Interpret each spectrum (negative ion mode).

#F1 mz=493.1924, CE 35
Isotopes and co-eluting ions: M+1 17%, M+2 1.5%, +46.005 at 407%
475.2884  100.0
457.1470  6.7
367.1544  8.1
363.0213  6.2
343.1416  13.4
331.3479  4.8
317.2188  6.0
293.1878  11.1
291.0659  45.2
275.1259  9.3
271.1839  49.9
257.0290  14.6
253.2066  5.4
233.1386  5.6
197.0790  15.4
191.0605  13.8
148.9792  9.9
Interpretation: Best ion formula, uncertain: C21H33O13-. This ion alone may not settle the call. Much of the strong signal is not assigned to this ion. Elutes at 28.9 min.

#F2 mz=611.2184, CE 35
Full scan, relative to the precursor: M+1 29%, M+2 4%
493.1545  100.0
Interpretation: Candidate ion formulas, none certain: C30H35N4O8S-, score 0.11. Elutes at 29.0 min.

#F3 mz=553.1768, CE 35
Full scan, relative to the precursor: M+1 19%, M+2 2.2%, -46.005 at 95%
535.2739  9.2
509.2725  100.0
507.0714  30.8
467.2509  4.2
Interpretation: Best ion formula, uncertain: C22H33O16-. This ion alone may not settle the call. Much of the strong signal is not assigned to this ion. Elutes at 29.0 min.

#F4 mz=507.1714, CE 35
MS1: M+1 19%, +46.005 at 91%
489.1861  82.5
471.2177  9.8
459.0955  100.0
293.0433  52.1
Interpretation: Best ion formula, uncertain: C19H30F3O12-. This ion alone may not settle the call. Much of the strong signal is not assigned to this ion. Elutes at 29.1 min.

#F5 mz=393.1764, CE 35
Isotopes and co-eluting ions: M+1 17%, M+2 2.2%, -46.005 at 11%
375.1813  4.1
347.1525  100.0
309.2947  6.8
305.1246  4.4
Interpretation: Best ion formula, uncertain: C17H29O10-. A better scan would help confirm this. Much of the strong signal is not assigned to this ion. Elutes at 29.1 min.

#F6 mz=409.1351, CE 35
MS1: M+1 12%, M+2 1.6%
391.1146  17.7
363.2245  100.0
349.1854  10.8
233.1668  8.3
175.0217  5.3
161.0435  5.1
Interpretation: Best ion formula, uncertain: C16H25O12-. This ion alone may not settle the call. Much of the strong signal is not assigned to this ion. Elutes at 29.4 min.

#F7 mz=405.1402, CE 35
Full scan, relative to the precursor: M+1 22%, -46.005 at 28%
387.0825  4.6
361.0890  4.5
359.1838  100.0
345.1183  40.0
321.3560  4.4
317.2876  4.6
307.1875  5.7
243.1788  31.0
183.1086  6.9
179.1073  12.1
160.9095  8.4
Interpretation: Best ion formula, uncertain: C17H25O11-. A better scan would help confirm this. Much of the strong signal is not assigned to this ion. Elutes at 29.8 min.

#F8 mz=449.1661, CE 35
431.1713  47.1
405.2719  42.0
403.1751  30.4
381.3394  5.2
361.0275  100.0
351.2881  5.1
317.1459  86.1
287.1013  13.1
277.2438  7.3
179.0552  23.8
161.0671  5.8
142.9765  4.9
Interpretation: Best ion formula, uncertain: C19H29O12-. A better scan would help confirm this. Much of the strong signal is not assigned to this ion. The spectrum may be mixed. Elutes at 29.9 min.

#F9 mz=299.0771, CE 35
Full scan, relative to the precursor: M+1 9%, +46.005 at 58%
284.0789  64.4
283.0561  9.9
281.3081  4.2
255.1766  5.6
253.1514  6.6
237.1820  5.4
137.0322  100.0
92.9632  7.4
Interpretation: Best ion formula, uncertain: C13H15O8-. A better scan would help confirm this. Much of the strong signal is not assigned to this ion. Elutes at 30.1 min.

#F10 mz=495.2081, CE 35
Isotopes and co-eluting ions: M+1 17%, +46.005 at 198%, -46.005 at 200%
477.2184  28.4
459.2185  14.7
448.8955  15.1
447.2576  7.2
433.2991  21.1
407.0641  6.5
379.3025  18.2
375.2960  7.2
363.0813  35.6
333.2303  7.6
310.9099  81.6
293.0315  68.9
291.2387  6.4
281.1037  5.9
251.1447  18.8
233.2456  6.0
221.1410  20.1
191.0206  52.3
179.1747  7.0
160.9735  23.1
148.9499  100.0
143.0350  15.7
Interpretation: Best ion formula, uncertain: C21H35O13-. This ion alone may not settle the call. Much of the strong signal is not assigned to this ion. Elutes at 30.1 min.

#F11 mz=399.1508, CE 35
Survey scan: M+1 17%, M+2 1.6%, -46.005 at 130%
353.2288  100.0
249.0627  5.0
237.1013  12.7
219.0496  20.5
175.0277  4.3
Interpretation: The ion is C15H27O12-. A better scan would help confirm this. Much of the strong signal is not assigned to this ion. Elutes at 30.2 min.

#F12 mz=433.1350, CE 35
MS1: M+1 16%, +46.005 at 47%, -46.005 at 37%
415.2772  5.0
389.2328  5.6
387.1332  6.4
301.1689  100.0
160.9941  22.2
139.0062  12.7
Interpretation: Candidate ion formulas, none certain: C22H26ClN2O3S-, score 0.43. Elutes at 30.2 min.

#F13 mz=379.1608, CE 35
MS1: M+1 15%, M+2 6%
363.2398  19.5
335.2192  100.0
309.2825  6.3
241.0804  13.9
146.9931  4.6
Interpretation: The ion is C16H27O10-. A better scan would help confirm this. Much of the strong signal is not assigned to this ion. Elutes at 30.3 min.

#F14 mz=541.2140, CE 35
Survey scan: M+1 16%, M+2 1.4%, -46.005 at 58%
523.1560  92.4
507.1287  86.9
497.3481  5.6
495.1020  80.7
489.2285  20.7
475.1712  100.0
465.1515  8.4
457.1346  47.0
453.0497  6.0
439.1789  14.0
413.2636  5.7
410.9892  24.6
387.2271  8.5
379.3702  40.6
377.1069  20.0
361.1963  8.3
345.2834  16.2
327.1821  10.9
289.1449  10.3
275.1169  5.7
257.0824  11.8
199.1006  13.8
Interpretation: Best ion formula, uncertain: C22H37O15-. A better scan would help confirm this. Much of the strong signal is not assigned to this ion. Elutes at 30.7 min.

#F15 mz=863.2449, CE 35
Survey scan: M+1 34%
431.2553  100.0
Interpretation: Best ion formula, uncertain: C36H47O24-. A better scan would help confirm this. Elutes at 30.8 min.

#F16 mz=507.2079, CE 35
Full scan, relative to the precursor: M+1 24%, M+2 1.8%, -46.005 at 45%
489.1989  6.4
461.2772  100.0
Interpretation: Best ion formula, uncertain: C22H35O13-. A better scan would help confirm this. Much of the strong signal is not assigned to this ion. Elutes at 31.2 min.

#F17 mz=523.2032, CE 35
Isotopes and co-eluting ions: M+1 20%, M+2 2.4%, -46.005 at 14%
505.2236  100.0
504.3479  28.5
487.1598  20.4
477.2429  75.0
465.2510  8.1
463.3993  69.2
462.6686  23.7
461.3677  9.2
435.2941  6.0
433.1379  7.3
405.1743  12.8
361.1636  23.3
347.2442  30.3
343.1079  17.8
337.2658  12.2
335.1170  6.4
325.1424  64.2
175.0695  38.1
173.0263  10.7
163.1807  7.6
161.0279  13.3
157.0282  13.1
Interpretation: Best ion formula, uncertain: C22H35O14-. A better scan would help confirm this. Much of the strong signal is not assigned to this ion. Elutes at 31.3 min.

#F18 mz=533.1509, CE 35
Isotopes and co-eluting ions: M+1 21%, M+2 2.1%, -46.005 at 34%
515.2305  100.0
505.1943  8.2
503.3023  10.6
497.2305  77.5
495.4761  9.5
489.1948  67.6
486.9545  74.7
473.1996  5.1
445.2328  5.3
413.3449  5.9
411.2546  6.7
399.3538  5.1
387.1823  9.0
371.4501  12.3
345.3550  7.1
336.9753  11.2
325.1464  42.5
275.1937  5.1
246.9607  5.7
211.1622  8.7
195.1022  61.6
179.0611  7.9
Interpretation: Best ion formula, uncertain: C22H29O15-. A better scan would help confirm this. Much of the strong signal is not assigned to this ion. Elutes at 31.6 min.

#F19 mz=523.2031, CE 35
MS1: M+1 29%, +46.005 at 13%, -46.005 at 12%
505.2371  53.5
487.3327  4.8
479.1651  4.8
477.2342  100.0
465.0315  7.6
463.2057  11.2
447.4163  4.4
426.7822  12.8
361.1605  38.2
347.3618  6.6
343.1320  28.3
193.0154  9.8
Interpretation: Best ion formula, uncertain: C22H35O14-. A better scan would help confirm this. Much of the strong signal is not assigned to this ion. Elutes at 32.0 min.

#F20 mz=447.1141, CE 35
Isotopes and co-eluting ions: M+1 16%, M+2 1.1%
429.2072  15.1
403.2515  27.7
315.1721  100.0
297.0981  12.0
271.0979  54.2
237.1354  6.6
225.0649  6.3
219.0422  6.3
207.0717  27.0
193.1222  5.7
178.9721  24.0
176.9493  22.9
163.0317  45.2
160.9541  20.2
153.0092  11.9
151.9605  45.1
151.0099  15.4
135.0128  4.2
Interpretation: Best ion formula, uncertain: C18H23O13-. A better scan would help confirm this. Much of the strong signal is not assigned to this ion. Elutes at 32.2 min.

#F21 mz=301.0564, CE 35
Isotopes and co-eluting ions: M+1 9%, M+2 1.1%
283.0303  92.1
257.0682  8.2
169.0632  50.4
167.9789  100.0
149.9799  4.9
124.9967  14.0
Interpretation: The ion is C12H13O9-. A better scan would help confirm this. Much of the strong signal is not assigned to this ion. Elutes at 32.3 min.

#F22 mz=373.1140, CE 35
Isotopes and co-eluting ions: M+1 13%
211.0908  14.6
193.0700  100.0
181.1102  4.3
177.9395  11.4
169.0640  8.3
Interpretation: Best ion formula, uncertain: C16H21O10-. A better scan would help confirm this. Elutes at 32.4 min.

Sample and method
Listed for the study as a whole: Petroselinum crispum, blank sample
Mass spectrometer: LTQ-FT (Thermo Fisher Scientific)
Sample: tissue: shoot; cultivar: Paramount; treatment: greenhouse grown, 15N labeled; organism: Petroselinum crispum
Study: LC-MS analysis of parsley
